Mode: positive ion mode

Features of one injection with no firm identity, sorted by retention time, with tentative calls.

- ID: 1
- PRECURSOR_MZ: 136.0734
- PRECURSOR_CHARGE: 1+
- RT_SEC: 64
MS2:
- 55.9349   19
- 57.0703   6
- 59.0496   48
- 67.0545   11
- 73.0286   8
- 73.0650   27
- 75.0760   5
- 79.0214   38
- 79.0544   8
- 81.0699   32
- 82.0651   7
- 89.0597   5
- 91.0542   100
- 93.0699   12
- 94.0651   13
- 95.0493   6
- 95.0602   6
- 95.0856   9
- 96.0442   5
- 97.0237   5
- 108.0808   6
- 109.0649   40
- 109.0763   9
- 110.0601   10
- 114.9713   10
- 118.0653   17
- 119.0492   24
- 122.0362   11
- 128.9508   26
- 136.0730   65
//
Fragments with one fitting formula: 95.0602 C5H7N2+, 94.0651 C6H8N+, 89.0597 C4H9O2+, 82.0651 C5H8N+, 81.0699 C6H9+, 73.0650 C4H9O+, 67.0545 C5H7+, 59.0496 C3H7O+, 57.0703 C4H9+. Formula: undetermined. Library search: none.

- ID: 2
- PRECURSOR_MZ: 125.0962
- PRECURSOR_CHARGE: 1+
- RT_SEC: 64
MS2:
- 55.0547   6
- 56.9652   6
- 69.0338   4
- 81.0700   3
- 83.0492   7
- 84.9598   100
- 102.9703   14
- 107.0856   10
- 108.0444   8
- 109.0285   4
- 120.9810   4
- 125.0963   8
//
Ion C8H13O+, likely [M+H]+ of C8H12O; structure open. Much of the strong signal is not assigned to this ion.

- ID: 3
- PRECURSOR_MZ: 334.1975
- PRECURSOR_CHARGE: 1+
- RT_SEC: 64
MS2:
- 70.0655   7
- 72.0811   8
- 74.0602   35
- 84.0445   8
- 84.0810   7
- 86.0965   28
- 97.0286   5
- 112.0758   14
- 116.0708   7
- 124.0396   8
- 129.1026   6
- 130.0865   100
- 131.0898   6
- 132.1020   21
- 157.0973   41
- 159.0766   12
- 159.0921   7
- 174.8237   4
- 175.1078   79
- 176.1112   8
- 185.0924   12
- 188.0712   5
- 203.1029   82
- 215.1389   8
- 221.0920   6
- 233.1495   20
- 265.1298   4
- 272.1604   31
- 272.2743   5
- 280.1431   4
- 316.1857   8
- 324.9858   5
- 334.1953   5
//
Tentatively Thr-Thr-Leu, CC(C)CC(NC(=O)C(NC(=O)C(N)C(C)O)C(C)O)C(=O)O or a related isomer (C14H27N3O6, [M+H]+). Class: Polypeptides.
Peak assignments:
  334.1953 precursor
  272.1604 C12H22N3O4+ (loss of C2H6O2)
  233.1495 C10H21N2O4+
  221.0920 C11H13N2O3+
  215.1389 C10H19N2O3+
  203.1029 C8H15N2O4+
  188.0712 C11H10NO2+
  185.0924 C8H13N2O3+
  175.1078 C7H15N2O3+
  159.0921 C10H11N2+
  159.0766 C6H11N2O3+
  157.0973 C7H13N2O2+
  132.1020 C6H14NO2+
  130.0865 C6H12NO2+
  129.1026 C6H13N2O+
  124.0396 C6H6NO2+
  116.0708 C5H10NO2+
  112.0758 C6H10NO+
  97.0286 C5H5O2+
  86.0965 C5H12N+
  84.0810 C5H10N+
  84.0445 C4H6NO+
  74.0602 C3H8NO+
  72.0811 C4H10N+
  70.0655 C4H8N+
Possible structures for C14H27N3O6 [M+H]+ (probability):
  Thr-Thr-Leu, CC(C)CC(NC(=O)C(NC(=O)C(N)C(C)O)C(C)O)C(=O)O: 0.15
  Thr-Thr-Ile, CCC(C)C(NC(=O)C(NC(=O)C(N)C(C)O)C(C)O)C(=O)O: 0.11
  something else: 0.74

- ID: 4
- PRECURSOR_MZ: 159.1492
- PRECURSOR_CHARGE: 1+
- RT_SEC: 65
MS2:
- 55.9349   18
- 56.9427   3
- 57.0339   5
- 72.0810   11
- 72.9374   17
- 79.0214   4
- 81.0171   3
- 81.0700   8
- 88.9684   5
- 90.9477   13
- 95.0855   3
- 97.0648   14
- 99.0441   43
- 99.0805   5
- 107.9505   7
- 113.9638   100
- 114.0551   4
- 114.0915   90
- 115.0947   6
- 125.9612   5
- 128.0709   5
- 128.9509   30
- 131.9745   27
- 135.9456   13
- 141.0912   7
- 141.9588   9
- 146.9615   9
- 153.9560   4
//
Ion C8H19N2O+, likely [M+H]+ of C8H18N2O; structure open. Much of the strong signal is not assigned to this ion.

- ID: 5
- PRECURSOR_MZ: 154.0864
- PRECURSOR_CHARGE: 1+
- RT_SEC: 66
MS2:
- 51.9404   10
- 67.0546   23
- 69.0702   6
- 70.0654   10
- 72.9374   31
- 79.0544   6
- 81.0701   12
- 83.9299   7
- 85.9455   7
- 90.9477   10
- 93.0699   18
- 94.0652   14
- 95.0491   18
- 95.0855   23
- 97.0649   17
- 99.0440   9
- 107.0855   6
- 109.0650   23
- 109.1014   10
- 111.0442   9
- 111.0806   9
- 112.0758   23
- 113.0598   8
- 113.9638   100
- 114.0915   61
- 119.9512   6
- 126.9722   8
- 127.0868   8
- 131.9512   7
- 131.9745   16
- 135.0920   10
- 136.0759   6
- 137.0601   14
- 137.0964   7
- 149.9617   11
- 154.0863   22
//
Best ion formula, uncertain: C8H12NO2+. Possibly formed in the source.
Peak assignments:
  154.0863 precursor
  137.0601 C8H9O2+ (loss of NH3)
  136.0759 C8H10NO+ (loss of H2O)
  113.0598 C6H9O2+ (loss of C2H3N)
  112.0758 C6H10NO+ (loss of C2H2O)
  111.0806 C7H11O+ (loss of HNCO)
  111.0442 C6H7O2+ (loss of C2H5N)
  109.0650 C7H9O+ (loss of CH3NO)
  99.0440 C5H7O2+ (loss of C3H5N)
  97.0649 C6H9O+ (loss of C2H3NO)
  95.0855 C7H11+ (loss of CHNO2)
  95.0491 C6H7O+ (loss of C2H5NO)
  94.0652 C6H8N+ (loss of C2H4O2)
  93.0699 C7H9+ (loss of CH3NO2)
  81.0701 C6H9+ (loss of C2H3NO2)
  79.0544 C6H7+ (loss of C2H5NO2)
  70.0654 C4H8N+ (loss of C4H4O2)
  69.0702 C5H9+ (loss of C3H3NO2)
  67.0546 C5H7+ (loss of C3H5NO2)

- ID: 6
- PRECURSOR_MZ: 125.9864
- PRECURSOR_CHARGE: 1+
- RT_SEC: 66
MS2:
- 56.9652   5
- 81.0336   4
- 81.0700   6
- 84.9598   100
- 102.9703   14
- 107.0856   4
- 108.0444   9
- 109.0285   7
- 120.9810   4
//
Reads as calcium adduct ion (CaC3H4NO2+).

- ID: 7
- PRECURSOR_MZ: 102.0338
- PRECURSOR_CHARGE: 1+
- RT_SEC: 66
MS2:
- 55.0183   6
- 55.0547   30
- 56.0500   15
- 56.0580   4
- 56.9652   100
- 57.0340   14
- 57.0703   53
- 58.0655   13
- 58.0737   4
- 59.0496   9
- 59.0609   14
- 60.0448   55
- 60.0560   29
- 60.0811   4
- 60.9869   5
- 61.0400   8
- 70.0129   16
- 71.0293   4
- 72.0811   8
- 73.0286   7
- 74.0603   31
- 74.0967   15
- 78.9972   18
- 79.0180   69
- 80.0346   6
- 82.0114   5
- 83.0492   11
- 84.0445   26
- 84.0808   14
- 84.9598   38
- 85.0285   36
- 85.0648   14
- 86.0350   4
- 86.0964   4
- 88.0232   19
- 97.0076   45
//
Formula: undetermined. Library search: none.

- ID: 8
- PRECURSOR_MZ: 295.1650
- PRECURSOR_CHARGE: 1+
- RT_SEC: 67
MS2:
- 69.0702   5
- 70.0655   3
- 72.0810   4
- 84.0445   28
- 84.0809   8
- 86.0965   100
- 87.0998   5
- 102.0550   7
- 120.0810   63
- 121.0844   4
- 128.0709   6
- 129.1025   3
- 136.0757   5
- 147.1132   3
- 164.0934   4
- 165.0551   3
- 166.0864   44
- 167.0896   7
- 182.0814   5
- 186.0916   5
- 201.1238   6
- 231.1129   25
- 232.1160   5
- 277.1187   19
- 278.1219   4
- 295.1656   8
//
Tentatively H-Leu-Tyr-OH, CC(C)CC(N)C(=O)NC(Cc1ccc(O)cc1)C(=O)O or a related isomer (C15H22N2O4, [M+H]+). Class: Carboxylic acids and derivatives.
Peak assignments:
  295.1656 precursor
  231.1129 C13H15N2O2+ (loss of C2H8O2)
  201.1238 C9H17N2O3+ (loss of C6H6O)
  186.0916 C12H12NO+
  182.0814 C9H12NO3+
  166.0864 C9H12NO2+
  136.0757 C8H10NO+
  128.0709 C6H10NO2+
  120.0810 C8H10N+
  102.0550 C4H8NO2+
  86.0965 C5H12N+
  84.0809 C5H10N+
  84.0445 C4H6NO+
  69.0702 C5H9+
Possible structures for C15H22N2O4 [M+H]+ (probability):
  H-Leu-Tyr-OH, CC(C)CC(N)C(=O)NC(Cc1ccc(O)cc1)C(=O)O: 0.54
  Ile-Tyr, CCC(C)C(N)C(=O)NC(Cc1ccc(O)cc1)C(=O)O: 0.11
  something else: 0.35

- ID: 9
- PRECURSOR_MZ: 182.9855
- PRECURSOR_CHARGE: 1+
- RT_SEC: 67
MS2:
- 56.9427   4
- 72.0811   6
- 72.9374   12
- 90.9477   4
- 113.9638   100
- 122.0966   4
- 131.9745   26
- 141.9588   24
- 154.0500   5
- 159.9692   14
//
Likely inorganic or metal-containing ion.

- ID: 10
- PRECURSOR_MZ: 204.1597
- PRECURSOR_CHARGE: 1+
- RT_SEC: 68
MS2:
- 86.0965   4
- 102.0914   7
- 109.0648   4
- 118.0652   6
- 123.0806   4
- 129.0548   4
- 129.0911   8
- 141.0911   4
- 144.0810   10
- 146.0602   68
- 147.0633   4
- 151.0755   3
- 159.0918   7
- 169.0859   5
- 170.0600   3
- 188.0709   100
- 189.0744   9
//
Ion formula C10H22NO3+; adduct and structure open. A better scan would help confirm this. Much of the strong signal is not assigned to this ion.

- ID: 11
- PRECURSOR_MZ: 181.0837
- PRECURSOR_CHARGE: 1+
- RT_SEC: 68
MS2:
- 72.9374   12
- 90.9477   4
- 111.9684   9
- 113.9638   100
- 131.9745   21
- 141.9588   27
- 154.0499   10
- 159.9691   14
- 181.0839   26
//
Ion formula C8H14NaO3+; adduct and structure open. Another ion of the same compound would help confirm this. Much of the strong signal is not assigned to this ion.

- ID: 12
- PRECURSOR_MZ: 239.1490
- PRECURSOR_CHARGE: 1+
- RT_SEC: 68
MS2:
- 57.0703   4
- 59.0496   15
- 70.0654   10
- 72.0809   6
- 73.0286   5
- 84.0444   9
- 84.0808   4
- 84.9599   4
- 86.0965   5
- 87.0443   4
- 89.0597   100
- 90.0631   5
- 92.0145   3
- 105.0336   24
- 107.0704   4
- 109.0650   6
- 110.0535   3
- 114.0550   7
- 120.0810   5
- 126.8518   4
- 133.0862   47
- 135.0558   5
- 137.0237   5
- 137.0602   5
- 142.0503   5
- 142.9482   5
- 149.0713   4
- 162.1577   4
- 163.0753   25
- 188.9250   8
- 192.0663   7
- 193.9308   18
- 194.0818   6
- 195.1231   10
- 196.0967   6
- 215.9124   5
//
Tentatively pentaethylene glycol, OCCOCCOCCOCCOCCO or a related isomer (C10H22O6, [M+H]+). A better scan would help confirm this.
Peak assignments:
  195.1231 C8H19O5+ (loss of C2H4O)
  137.0602 C8H9O2+
  133.0862 C6H13O3+
  109.0650 C7H9O+
  107.0704 C4H11O3+
  105.0336 C7H5O+
  89.0597 C4H9O2+
  87.0443 C4H7O2+
  73.0286 C3H5O2+
  59.0496 C3H7O+
  57.0703 C4H9+
Possible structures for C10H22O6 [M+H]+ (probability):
  pentaethylene glycol, OCCOCCOCCOCCOCCO: 0.46
  something else: 0.54

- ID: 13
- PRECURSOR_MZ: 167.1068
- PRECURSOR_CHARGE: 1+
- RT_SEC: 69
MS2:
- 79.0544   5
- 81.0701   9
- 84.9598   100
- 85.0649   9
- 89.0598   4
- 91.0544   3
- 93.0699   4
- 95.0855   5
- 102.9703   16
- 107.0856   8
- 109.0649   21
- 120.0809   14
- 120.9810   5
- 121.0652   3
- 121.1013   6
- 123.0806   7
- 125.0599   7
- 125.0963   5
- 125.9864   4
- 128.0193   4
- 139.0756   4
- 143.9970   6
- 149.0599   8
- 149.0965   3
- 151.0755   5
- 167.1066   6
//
Fragments with one fitting formula: 151.0755 C9H11O2+, 125.0599 C7H9O2+, 123.0806 C8H11O+, 121.1013 C9H13+, 120.0809 C8H10N+, 109.0649 C7H9O+, 107.0856 C8H11+, 85.0649 C5H9O+, 81.0701 C6H9+. Formula: undetermined. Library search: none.

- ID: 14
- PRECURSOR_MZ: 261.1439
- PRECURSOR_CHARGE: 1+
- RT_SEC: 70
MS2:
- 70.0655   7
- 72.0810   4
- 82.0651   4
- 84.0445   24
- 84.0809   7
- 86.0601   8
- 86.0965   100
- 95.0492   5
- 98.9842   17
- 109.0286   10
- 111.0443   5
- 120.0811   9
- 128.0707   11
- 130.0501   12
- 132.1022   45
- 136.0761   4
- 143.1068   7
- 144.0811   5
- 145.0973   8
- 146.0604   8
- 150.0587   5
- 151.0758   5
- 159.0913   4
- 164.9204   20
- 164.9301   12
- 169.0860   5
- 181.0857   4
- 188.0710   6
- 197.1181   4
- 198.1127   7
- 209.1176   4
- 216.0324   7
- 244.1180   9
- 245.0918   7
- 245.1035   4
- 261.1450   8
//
Tentatively gamma-Glutamylleucine, CC(C)CC(NC(=O)CCC(N)C(=O)O)C(=O)O or a related isomer (C11H20N2O5, [M+H]+). Class: Carboxylic acids and derivatives.
Peak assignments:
  261.1450 precursor
  244.1180 C11H18NO5+ (loss of NH3)
  198.1127 C10H16NO3+ (loss of CH5NO2)
  181.0857 C10H13O3+ (loss of CH8N2O2)
  169.0860 C9H13O3+ (loss of C2H8N2O2)
  159.0913 C10H11N2+
  151.0758 C9H11O2+
  146.0604 C9H8NO+
  145.0973 C6H13N2O2+
  144.0811 C10H10N+
  143.1068 C8H15O2+
  132.1022 C6H14NO2+
  130.0501 C5H8NO3+
  128.0707 C6H10NO2+
  120.0811 C8H10N+
  111.0443 C6H7O2+
  109.0286 C6H5O2+
  95.0492 C6H7O+
  86.0965 C5H12N+
  86.0601 C4H8NO+
  84.0809 C5H10N+
  84.0445 C4H6NO+
  82.0651 C5H8N+
  72.0810 C4H10N+
  70.0655 C4H8N+
Possible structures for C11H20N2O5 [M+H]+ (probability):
  gamma-Glutamylleucine, CC(C)CC(NC(=O)CCC(N)C(=O)O)C(=O)O: 0.55
  gamma-Glu-Ile, CCC(C)C(NC(=O)CCC(N)C(=O)O)C(=O)O: 0.09
  something else: 0.36

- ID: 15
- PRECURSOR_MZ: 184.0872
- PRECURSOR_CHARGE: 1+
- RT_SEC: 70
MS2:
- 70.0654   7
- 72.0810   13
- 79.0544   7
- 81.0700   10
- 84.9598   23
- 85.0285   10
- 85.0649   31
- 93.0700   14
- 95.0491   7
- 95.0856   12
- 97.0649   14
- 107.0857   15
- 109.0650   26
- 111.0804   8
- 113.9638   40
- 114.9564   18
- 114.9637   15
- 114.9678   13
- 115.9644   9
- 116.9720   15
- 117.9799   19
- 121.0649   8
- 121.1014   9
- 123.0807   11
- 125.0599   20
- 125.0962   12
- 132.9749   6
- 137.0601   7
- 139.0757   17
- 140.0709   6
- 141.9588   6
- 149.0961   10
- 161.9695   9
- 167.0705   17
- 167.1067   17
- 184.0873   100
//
Fragments with one fitting formula: 149.0961 C10H13O+, 123.0807 C8H11O+, 121.1014 C9H13+, 121.0649 C8H9O+, 109.0650 C7H9O+, 107.0857 C8H11+, 95.0856 C7H11+, 93.0700 C7H9+, 81.0700 C6H9+, 79.0544 C6H7+, 72.0810 C4H10N+, 70.0654 C4H8N+. Formula: undetermined. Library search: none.

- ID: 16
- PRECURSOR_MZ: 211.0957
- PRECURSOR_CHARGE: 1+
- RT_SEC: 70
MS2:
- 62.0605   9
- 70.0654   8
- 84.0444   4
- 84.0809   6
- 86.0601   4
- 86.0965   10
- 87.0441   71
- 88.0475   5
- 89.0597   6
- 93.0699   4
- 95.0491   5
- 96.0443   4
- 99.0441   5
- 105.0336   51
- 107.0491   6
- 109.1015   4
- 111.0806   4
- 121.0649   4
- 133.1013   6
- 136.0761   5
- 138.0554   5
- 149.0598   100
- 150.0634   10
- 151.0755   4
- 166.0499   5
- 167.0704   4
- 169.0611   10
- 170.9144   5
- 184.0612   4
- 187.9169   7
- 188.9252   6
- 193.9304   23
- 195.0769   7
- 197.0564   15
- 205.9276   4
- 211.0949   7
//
Fragments with one fitting formula: 169.0611 C7H9N2O3+, 138.0554 C7H8NO2+, 136.0761 C8H10NO+, 133.1013 C10H13+, 107.0491 C7H7O+, 99.0441 C5H7O2+, 89.0597 C4H9O2+, 87.0441 C4H7O2+, 70.0654 C4H8N+, 62.0605 C2H8NO+. Formula: undetermined. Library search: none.
